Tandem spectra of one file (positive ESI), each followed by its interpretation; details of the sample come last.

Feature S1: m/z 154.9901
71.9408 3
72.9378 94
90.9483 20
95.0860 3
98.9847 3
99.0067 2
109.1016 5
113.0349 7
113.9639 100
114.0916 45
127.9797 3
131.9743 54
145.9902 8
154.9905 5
Likely inorganic or metal-containing ion. Estimated probability 0.80. Observed at 649 s.

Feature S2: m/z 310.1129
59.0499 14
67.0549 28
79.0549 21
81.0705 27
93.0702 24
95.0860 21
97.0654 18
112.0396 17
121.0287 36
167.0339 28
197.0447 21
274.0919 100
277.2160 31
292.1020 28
[M+H]+ of C11H19NO9; a weak lead is N-acetylneuraminate, CC(=O)NC1C(O)CC(O)(C(=O)O)OC1C(O)C(O)CO or something close to it. Estimated probability 0.57. Observed at 649 s.
Structure candidates for C11H19NO9 [M+H]+, most likely first: N-acetylneuraminate, CC(=O)NC1C(O)CC(O)(C(=O)O)OC1C(O)C(O)CO: 0.13 | Aceneuramic acid, CC(=O)NC(C(O)CC(=O)C(=O)O)C(O)C(O)C(O)CO: 0.13 | CC(=O)NC(C(O)C(O)CO)C1OC(O)(C(=O)O)CC1O: 0.08 | CC(=O)NC1C(O)CC2(OC1C(O)C(O)CO)OC2(O)O: 0.06 | CC(=O)NC1C(O)CC(O)(OC=O)OC1C(O)C(O)CO: 0.03 | other: 0.57
Fragment ions: 274.0919 C11H16NO7+ loss of 2 H2O | 197.0447 C9H9O5+ loss of C2H11NO4 | 167.0339 C8H7O4+ loss of C3H13NO5 | 121.0287 C7H5O2+ loss of C4H15NO7 | 112.0396 C5H6NO2+ loss of C6H14O7 | 97.0654 C6H9O+ | 95.0860 C7H11+ | 93.0702 C7H9+ | 81.0705 C6H9+ | 79.0549 C6H7+ | 67.0549 C5H7+ | 59.0499 C3H7O+

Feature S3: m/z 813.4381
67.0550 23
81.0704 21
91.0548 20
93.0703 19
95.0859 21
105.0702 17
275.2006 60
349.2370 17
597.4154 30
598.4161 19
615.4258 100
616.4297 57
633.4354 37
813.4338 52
Small ions: 105.0702 C8H9+, 95.0859 C7H11+, 93.0703 C7H9+, 91.0548 C7H7+, 81.0704 C6H9+. No formula scored well. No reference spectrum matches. Observed at 651 s.

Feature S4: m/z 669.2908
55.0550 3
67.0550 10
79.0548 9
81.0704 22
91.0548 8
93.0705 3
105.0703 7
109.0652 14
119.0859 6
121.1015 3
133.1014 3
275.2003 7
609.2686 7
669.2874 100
Small ions: 133.1014 C10H13+, 121.1015 C9H13+, 119.0859 C9H11+, 109.0652 C7H9O+, 105.0703 C8H9+, 93.0705 C7H9+, 91.0548 C7H7+, 81.0704 C6H9+, 79.0548 C6H7+. No formula scored well. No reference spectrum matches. Observed at 651 s.

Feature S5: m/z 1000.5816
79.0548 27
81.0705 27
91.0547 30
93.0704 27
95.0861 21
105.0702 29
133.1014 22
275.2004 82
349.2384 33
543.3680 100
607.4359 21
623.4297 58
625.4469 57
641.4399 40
Best ion formula, uncertain: C51H86NO18+. Estimated probability 0.59. Observed at 653 s.
Fragment ions: 625.4469 C39H61O6+ | 623.4297 C39H59O6+ | 607.4359 C39H59O5+ | 349.2384 C21H33O4+ | 275.2004 C18H27O2+ | 133.1014 C10H13+ | 105.0702 C8H9+ | 95.0861 C7H11+ | 93.0704 C7H9+ | 91.0547 C7H7+ | 81.0705 C6H9+ | 79.0548 C6H7+

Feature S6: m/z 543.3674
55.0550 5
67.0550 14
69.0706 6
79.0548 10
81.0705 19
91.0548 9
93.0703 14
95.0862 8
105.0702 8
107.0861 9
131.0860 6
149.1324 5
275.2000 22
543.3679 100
Composition C33H51O6+; not identified further. Estimated probability 0.95. Observed at 653 s.
Fragment ions: 543.3679 precursor | 149.1324 C11H17+ | 131.0860 C10H11+ | 107.0861 C8H11+ | 105.0702 C8H9+ | 95.0862 C7H11+ | 93.0703 C7H9+ | 91.0548 C7H7+ | 81.0705 C6H9+ | 79.0548 C6H7+ | 69.0706 C5H9+ | 67.0550 C5H7+ | 55.0550 C4H7+

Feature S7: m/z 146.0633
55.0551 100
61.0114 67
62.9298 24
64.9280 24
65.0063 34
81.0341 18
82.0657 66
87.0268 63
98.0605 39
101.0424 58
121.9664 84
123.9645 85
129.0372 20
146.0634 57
Tentatively 5-methylsulfinylpentyl nitrile, C[S+]([O-])CCCCC#N (C6H11NOS, [M+H]+). Estimated probability 0.54. Observed at 657 s.
Structure candidates for C6H11NOS [M+H]+, most likely first: 5-methylsulfinylpentyl nitrile, C[S+]([O-])CCCCC#N: 0.54 | other: 0.46
Fragment ions: 146.0634 precursor | 129.0372 C6H9OS+ loss of NH3 | 101.0424 C5H9S+ loss of CH3NO | 98.0605 C5H8NO+ loss of CH4S | 87.0268 C4H7S+ loss of C2H5NO | 82.0657 C5H8N+ loss of CH4OS | 81.0341 C5H5O+ loss of CH7NS | 65.0063 CH5OS+ loss of C5H7N | 61.0114 C2H5S+ loss of C4H7NO | 55.0551 C4H7+ loss of C2H5NOS

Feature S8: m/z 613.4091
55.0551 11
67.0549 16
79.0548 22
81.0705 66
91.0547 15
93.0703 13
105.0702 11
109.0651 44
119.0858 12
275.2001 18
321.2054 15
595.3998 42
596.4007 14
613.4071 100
Mass differences fit H2O to 595.3998. Small ions: 119.0858 C9H11+, 109.0651 C7H9O+, 105.0702 C8H9+, 93.0703 C7H9+, 91.0547 C7H7+, 81.0705 C6H9+, 79.0548 C6H7+, 67.0549 C5H7+. No formula scored well. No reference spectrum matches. Observed at 659 s.

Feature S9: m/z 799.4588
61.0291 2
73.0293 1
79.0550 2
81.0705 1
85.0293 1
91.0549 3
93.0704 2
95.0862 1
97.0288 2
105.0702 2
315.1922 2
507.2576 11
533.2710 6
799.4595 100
Small ions: 105.0702 C8H9+, 97.0288 C5H5O2+, 95.0862 C7H11+, 93.0704 C7H9+, 91.0549 C7H7+, 81.0705 C6H9+, 61.0291 C2H5O2+. No formula scored well. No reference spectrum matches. Observed at 661 s.

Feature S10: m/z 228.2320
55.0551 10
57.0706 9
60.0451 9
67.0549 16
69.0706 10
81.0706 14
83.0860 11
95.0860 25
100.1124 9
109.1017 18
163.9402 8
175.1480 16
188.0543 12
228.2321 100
C14H30NO+; most likely C14H29NO as [M+H]+. No structure assigned. Estimated probability 0.81. Observed at 663 s.
Structure candidates for C14H29NO [M+H]+, most likely first: Tetradecanamide, CCCCCCCCCCCCCC(N)=O: 0.14 | N-dodecylacetamide, CCCCCCCCCCCCNC(C)=O: 0.07 | other: 0.79
Fragment ions: 228.2321 precursor | 109.1017 C8H13+ loss of C6H17NO | 100.1124 C6H14N+ loss of C8H16O | 95.0860 C7H11+ loss of C7H19NO | 83.0860 C6H11+ loss of C8H19NO | 81.0706 C6H9+ loss of C8H21NO | 69.0706 C5H9+ loss of C9H21NO | 67.0549 C5H7+ loss of C9H23NO | 60.0451 C2H6NO+ loss of C12H24 | 57.0706 C4H9+ loss of C10H21NO | 55.0551 C4H7+ loss of C10H23NO

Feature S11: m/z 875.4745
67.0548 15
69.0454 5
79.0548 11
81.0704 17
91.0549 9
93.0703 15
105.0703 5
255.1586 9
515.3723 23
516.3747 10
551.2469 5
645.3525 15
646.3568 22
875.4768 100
Small ions: 105.0703 C8H9+, 93.0703 C7H9+, 91.0549 C7H7+, 81.0704 C6H9+, 79.0548 C6H7+, 69.0454 C3H5N2+, 67.0548 C5H7+. No formula scored well. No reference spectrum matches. Observed at 676 s.

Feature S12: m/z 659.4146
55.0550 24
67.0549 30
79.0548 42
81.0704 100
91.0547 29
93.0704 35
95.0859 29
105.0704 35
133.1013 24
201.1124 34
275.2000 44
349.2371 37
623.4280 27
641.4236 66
Composition C38H59O9+; not identified further. A better scan would help confirm this. Estimated probability 0.96. Observed at 678 s.
Fragment ions: 349.2371 C21H33O4+ | 201.1124 C10H17O4+ | 133.1013 C10H13+ | 105.0704 C8H9+ | 95.0859 C7H11+ | 93.0704 C7H9+ | 91.0547 C7H7+ | 81.0704 C6H9+ | 79.0548 C6H7+ | 67.0549 C5H7+ | 55.0550 C4H7+

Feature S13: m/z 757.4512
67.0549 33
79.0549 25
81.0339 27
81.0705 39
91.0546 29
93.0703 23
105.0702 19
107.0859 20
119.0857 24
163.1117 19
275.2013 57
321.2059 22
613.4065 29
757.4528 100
Small ions: 163.1117 C11H15O+, 119.0857 C9H11+, 107.0859 C8H11+, 105.0702 C8H9+, 93.0703 C7H9+, 91.0546 C7H7+, 81.0705 C6H9+, 81.0339 C5H5O+, 79.0549 C6H7+, 67.0549 C5H7+. No formula scored well. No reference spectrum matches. Observed at 678 s.

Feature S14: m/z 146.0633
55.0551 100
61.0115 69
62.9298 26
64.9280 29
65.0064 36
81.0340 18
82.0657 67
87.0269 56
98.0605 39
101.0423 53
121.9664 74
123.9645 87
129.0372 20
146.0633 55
Tentatively 5-methylsulfinylpentyl nitrile, C[S+]([O-])CCCCC#N (C6H11NOS, [M+H]+). Estimated probability 0.62. Observed at 684 s.
Structure candidates for C6H11NOS [M+H]+, most likely first: 5-methylsulfinylpentyl nitrile, C[S+]([O-])CCCCC#N: 0.62 | other: 0.38
Fragment ions: 146.0633 precursor | 129.0372 C6H9OS+ loss of NH3 | 101.0423 C5H9S+ loss of CH3NO | 98.0605 C5H8NO+ loss of CH4S | 87.0269 C4H7S+ loss of C2H5NO | 82.0657 C5H8N+ loss of CH4OS | 81.0340 C5H5O+ loss of CH7NS | 65.0064 CH5OS+ loss of C5H7N | 61.0115 C2H5S+ loss of C4H7NO | 55.0551 C4H7+ loss of C2H5NOS

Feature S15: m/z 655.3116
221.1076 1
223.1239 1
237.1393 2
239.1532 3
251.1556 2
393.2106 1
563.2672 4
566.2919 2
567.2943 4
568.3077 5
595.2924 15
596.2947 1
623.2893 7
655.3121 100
C37H43N4O7+; most likely C37H42N4O7 as [M+H]+. No structure assigned. Class: Tetrapyrroles and derivatives. Estimated probability 0.75. Observed at 686 s.
Structure candidates for C37H42N4O7 [M+H]+, most likely first: C=Cc1c2[nH]c(c1C)C=C1NC(=C(C(=O)C(=O)OC)c3[nH]c(c(C)c3C(=O)OC)C=c3[nH]c(c(C)c3CC)=C2)C(CCC(=O)OC)C1C: 0.30 | C=Cc1c(C)c2cc3[nH]c(cc4nc(c(CC(=O)OC)c5nc(cc1[nH]2)C(C)=C5C(=O)OC)C(CCC(=O)OC)C4C)c(C)c3CCO: 0.11 | other: 0.59
Fragment ions: 655.3121 precursor | 623.2893 C36H39N4O6+ loss of CH4O | 595.2924 C35H39N4O5+ loss of C2H4O2 | 568.3077 C36H42NO5+ loss of CHN3O2 | 566.2919 C36H40NO5+ loss of CH3N3O2 | 563.2672 C34H35N4O4+ loss of C3H8O3 | 251.1556 C17H19N2+ | 237.1393 C16H17N2+ | 223.1239 C15H15N2+ | 221.1076 C15H13N2+

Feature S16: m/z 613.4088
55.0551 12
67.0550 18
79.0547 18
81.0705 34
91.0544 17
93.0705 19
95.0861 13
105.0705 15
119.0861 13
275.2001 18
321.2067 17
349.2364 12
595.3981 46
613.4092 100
Small ions: 119.0861 C9H11+, 105.0705 C8H9+, 95.0861 C7H11+, 93.0705 C7H9+, 91.0544 C7H7+, 81.0705 C6H9+, 79.0547 C6H7+. No formula scored well. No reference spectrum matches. Observed at 698 s.

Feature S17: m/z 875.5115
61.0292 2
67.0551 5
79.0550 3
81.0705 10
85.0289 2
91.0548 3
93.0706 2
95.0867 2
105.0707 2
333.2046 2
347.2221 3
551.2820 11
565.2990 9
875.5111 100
Best ion formula, uncertain: C46H76NaO14+. Estimated probability 0.59. Observed at 706 s.
Fragment ions: 875.5111 precursor | 565.2990 C28H46NaO10+ | 551.2820 C27H44NaO10+ | 347.2221 C21H31O4+ | 333.2046 C18H30NaO4+ | 105.0707 C8H9+ | 95.0867 C7H11+ | 93.0706 C7H9+ | 91.0548 C7H7+ | 85.0289 C4H5O2+ | 81.0705 C6H9+ | 79.0550 C6H7+ | 67.0551 C5H7+ | 61.0292 C2H5O2+

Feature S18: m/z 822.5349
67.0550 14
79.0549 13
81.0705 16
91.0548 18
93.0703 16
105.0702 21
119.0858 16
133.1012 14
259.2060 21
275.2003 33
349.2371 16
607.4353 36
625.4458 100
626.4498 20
Best ion formula, uncertain: C45H76NO12+. Estimated probability 0.51. Observed at 708 s.
Fragment ions: 625.4458 C39H61O6+ loss of C6H15NO6 | 349.2371 C21H33O4+ | 275.2003 C18H27O2+ | 259.2060 C18H27O+ | 133.1012 C10H13+ | 119.0858 C9H11+ | 105.0702 C8H9+ | 93.0703 C7H9+ | 91.0548 C7H7+ | 81.0705 C6H9+ | 79.0549 C6H7+ | 67.0550 C5H7+

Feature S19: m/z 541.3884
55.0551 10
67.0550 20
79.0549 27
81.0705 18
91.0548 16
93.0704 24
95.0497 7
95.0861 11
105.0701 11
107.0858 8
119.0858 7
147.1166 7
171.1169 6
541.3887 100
Best ion formula, uncertain: C34H53O5+. Observed at 710 s.
Fragment ions: 541.3887 precursor | 171.1169 C13H15+ | 147.1166 C11H15+ | 119.0858 C9H11+ | 107.0858 C8H11+ | 105.0701 C8H9+ | 95.0861 C7H11+ | 95.0497 C6H7O+ | 93.0704 C7H9+ | 91.0548 C7H7+ | 81.0705 C6H9+ | 79.0549 C6H7+ | 67.0550 C5H7+ | 55.0551 C4H7+

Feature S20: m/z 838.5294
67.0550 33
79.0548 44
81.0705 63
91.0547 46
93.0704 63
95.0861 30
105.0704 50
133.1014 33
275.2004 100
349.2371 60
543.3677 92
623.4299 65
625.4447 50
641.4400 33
Best ion formula, uncertain: C45H76NO13+. Estimated probability 0.63. Observed at 714 s.
Fragment ions: 543.3677 C33H51O6+ | 349.2371 C21H33O4+ | 275.2004 C18H27O2+ | 133.1014 C10H13+ | 105.0704 C8H9+ | 95.0861 C7H11+ | 93.0704 C7H9+ | 91.0547 C7H7+ | 81.0705 C6H9+ | 79.0548 C6H7+ | 67.0550 C5H7+

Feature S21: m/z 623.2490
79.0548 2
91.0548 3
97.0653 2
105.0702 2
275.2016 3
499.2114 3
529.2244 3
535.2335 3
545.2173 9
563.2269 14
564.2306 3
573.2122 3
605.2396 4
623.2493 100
Mass differences fit H2O to 605.2396. Ranked ion formulas (unconfirmed): C34H39O11+ (92% of fragment height). If right, neutral C34H38O11, [M+H]+. Assuming C34H39O11+: assigned ions: 605.2396 C34H37O10+, 573.2122 C33H33O9+, 563.2269 C32H35O9+, 545.2173 C32H33O8+, 535.2335 C31H35O8+, 529.2244 C32H33O7+, 499.2114 C31H31O6+, 275.2016 C18H27O2+, 105.0702 C8H9+, 97.0653 C6H9O+, 91.0548 C7H7+, 79.0548 C6H7+. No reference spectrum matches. Observed at 721 s.

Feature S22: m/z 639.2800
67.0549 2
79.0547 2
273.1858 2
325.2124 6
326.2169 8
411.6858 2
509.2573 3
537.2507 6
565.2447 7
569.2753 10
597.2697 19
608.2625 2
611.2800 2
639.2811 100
Best ion formula, uncertain: C36H39N4O7+. The call may need more than this one scan. Estimated probability 0.64. Observed at 722 s.
Fragment ions: 639.2811 precursor | 569.2753 C33H37N4O5+ loss of C3H2O2 | 565.2447 C33H33N4O5+ loss of C3H6O2 | 537.2507 C32H33N4O4+ loss of C4H6O3 | 325.2124 C17H29N2O4+ | 273.1858 C18H25O2+ | 79.0547 C6H7+ | 67.0549 C5H7+

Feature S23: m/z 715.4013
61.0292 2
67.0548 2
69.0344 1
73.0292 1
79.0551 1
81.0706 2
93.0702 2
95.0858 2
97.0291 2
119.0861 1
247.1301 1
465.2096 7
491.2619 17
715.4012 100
C38H60NaO11+; most likely C38H60O11 as [M+Na]+. No structure assigned. Estimated probability 0.86. Observed at 723 s.
Fragment ions: 715.4012 precursor | 491.2619 C25H40NaO8+ | 465.2096 C22H34NaO9+ | 247.1301 C13H20NaO3+ | 119.0861 C9H11+ | 97.0291 C5H5O2+ | 95.0858 C7H11+ | 93.0702 C7H9+ | 81.0706 C6H9+ | 79.0551 C6H7+ | 73.0292 C3H5O2+ | 69.0344 C4H5O+ | 67.0548 C5H7+ | 61.0292 C2H5O2+

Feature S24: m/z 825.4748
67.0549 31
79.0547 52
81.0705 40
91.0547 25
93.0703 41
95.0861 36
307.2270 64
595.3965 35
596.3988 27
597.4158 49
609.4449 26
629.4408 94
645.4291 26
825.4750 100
[M+Na]+ of C45H70O12; a weak lead is arabidopside B, CCC=CCC1C(=O)C=CC1CCCCCCCC(=O)OCC(COC1OC(CO)C(O)C(O)C1O)OC(=O)CCCCCCCC1C=CC(=O)C1CC=CCC or something close to it. This ion alone may not settle the call. Estimated probability 0.66. Observed at 724 s.
Fragment ions: 825.4750 precursor | 595.3965 C35H56NaO6+ | 307.2270 C19H31O3+ | 95.0861 C7H11+ | 93.0703 C7H9+ | 91.0547 C7H7+ | 81.0705 C6H9+ | 79.0547 C6H7+ | 67.0549 C5H7+

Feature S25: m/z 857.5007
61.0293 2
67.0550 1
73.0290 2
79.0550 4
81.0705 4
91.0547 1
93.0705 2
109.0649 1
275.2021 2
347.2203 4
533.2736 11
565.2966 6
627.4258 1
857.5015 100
Small ions: 109.0649 C7H9O+, 93.0705 C7H9+, 91.0547 C7H7+, 81.0705 C6H9+, 73.0290 C3H5O2+. No formula scored well. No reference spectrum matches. Observed at 729 s.

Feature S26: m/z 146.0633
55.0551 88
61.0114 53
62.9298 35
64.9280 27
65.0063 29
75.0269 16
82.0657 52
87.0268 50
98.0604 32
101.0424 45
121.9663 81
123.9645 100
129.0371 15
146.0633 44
Composition C6H12NOS+; not identified further. Estimated probability 0.95. Observed at 733 s.
Fragment ions: 146.0633 precursor | 129.0371 C6H9OS+ loss of NH3 | 101.0424 C5H9S+ loss of CH3NO | 98.0604 C5H8NO+ loss of CH4S | 87.0268 C4H7S+ loss of C2H5NO | 82.0657 C5H8N+ loss of CH4OS | 75.0269 C3H7S+ loss of C3H5NO | 65.0063 CH5OS+ loss of C5H7N | 61.0114 C2H5S+ loss of C4H7NO | 55.0551 C4H7+ loss of C2H5NOS

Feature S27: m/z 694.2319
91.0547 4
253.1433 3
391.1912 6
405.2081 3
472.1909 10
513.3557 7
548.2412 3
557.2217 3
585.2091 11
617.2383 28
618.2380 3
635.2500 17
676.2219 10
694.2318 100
Small ions: 91.0547 C7H7+. No formula scored well. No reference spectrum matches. Observed at 736 s.

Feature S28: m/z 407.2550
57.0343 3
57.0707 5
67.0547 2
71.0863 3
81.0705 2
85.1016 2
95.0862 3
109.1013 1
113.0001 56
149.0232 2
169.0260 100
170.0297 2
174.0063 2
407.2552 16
C20H40O6P+; most likely C20H39O6P as [M+H]+. No structure assigned. Class: Glycerophospholipids. Estimated probability 0.81. Observed at 742 s.
Structure candidates, most likely first: CCCCCCCCCCCCCCCC(=O)OCC1COP(=O)(OC)O1 as [M+H]+ (in silico): 0.16 | CCCCCCCCCCCCCCCC(=O)OCC(O)COP(=O)(O)OC as [M+H-H2O]+: 0.09 | other: 0.75
Fragment ions: 407.2552 precursor | 169.0260 C4H10O5P+ | 113.0001 CH6O4P+ | 57.0707 C4H9+

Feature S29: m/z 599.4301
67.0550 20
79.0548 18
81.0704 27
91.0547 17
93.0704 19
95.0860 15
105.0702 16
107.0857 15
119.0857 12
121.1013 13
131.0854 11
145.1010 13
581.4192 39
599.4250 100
Small ions: 145.1010 C11H13+, 131.0854 C10H11+, 121.1013 C9H13+, 119.0857 C9H11+, 107.0857 C8H11+, 105.0702 C8H9+, 95.0860 C7H11+, 93.0704 C7H9+, 91.0547 C7H7+, 81.0704 C6H9+, 79.0548 C6H7+. No formula scored well. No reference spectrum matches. Observed at 748 s.

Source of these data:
Run details: run type: pooled QC
Study: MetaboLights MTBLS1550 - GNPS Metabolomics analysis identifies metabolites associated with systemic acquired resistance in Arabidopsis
